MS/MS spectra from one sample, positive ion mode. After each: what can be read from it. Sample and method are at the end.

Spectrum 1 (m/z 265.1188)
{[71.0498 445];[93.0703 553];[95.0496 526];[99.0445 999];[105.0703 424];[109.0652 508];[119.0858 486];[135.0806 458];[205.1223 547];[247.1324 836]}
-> Likely Phenylacetylglutamine, NC(=O)CCC(NC(=O)Cc1ccccc1)C(=O)O (C13H16N2O4, [M+H]+). Likely class: Carboxylic acids and derivatives. This scan alone may not settle the call. Confidence 0.73. Retention time: 195 s.
Fragment ions: 71.0498 C4H7O+; 93.0703 C7H9+ (piece *Cc1ccccc1); 95.0496 C6H7O+; 99.0445 C5H7O2+; 105.0703 C8H9+; 109.0652 C7H9O+; 119.0858 C9H11+; 135.0806 C9H11O+
Structure candidates for C13H16N2O4 [M+H]+, most likely first: Phenylacetylglutamine, NC(=O)CCC(NC(=O)Cc1ccccc1)C(=O)O 73%; (2-phenylacetyl) (2S)-2,5-diamino-5-oxopentanoate, NC(=O)CCC(N)C(=O)OC(=O)Cc1ccccc1 4%; something else 23%

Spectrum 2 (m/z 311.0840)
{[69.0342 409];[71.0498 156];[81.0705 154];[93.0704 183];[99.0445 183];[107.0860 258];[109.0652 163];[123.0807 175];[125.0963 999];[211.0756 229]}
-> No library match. Tentative formulas, best first: C18H16O3P+ (score 0.41, explains 87%); C19H16ClO2+ (score 0.39, explains 87%). Low-mass fragments fit 107.0860 C8H11+, 93.0704 C7H9+, 81.0705 C6H9+, 71.0498 C4H7O+, 69.0342 C4H5O+. Retention time: 195 s.

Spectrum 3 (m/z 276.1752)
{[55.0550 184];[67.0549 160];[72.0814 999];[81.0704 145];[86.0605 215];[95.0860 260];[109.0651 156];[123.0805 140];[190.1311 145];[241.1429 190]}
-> Ion formula probably C20H22N+. The call may need more than this one scan. Confidence 0.59. Retention time: 195 s.
Fragment ions: 55.0550 C4H7+; 67.0549 C5H7+; 72.0814 C4H10N+; 81.0704 C6H9+; 95.0860 C7H11+

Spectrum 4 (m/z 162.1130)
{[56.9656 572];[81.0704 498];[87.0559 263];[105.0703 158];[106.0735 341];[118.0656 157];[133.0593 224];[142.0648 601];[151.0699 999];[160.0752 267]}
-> Ion formula probably C7H16NO3+. Much of the strong signal is not assigned to this ion. Retention time: 194 s.

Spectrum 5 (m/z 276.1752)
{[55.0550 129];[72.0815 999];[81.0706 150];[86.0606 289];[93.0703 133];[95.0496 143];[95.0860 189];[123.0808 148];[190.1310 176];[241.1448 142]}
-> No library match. Tentative formulas, best first: C20H22N+ (score 0.78, explains 45%). If right, neutral C20H21N, [M+H]+. If C20H22N+: peaks explained: 95.0860 C7H11+, 93.0703 C7H9+, 81.0706 C6H9+, 72.0815 C4H10N+, 55.0550 C4H7+. Retention time: 194 s.

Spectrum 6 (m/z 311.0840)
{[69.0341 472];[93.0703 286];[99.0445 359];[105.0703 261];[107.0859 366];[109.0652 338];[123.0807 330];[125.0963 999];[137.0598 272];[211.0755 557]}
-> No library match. Tentative formulas, best first: C18H16O3P+ (score 0.43, explains 92%); C19H16ClO2+ (score 0.41, explains 92%). Low-mass fragments fit 107.0859 C8H11+, 105.0703 C8H9+, 93.0703 C7H9+, 69.0341 C4H5O+. Retention time: 194 s.

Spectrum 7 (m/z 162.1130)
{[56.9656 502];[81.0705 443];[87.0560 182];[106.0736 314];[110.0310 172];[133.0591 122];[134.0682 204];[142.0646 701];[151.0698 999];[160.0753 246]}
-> Ion formula probably C7H16NO3+. Much of the strong signal is not assigned to this ion. Retention time: 195 s.

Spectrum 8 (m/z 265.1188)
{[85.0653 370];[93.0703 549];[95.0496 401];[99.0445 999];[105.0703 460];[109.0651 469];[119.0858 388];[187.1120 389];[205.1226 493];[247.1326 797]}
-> Likely Phenylacetylglutamine, NC(=O)CCC(NC(=O)Cc1ccccc1)C(=O)O (C13H16N2O4, [M+H]+). Likely class: Carboxylic acids and derivatives. This scan alone may not settle the call. Confidence 0.75. Retention time: 195 s.
Fragment ions: 85.0653 C5H9O+; 93.0703 C7H9+ (piece *Cc1ccccc1); 95.0496 C6H7O+; 99.0445 C5H7O2+; 105.0703 C8H9+; 109.0651 C7H9O+; 119.0858 C9H11+
Structure candidates for C13H16N2O4 [M+H]+, most likely first: Phenylacetylglutamine, NC(=O)CCC(NC(=O)Cc1ccccc1)C(=O)O 75%; something else 25%

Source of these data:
Source given for the study: chemicals
Instrument: Q Exactive Plus
Time: 45 min
Dose: 10 uM
Material: carnitine
Setting: Bench surface
Title: Swabbing Project Massive Documents data
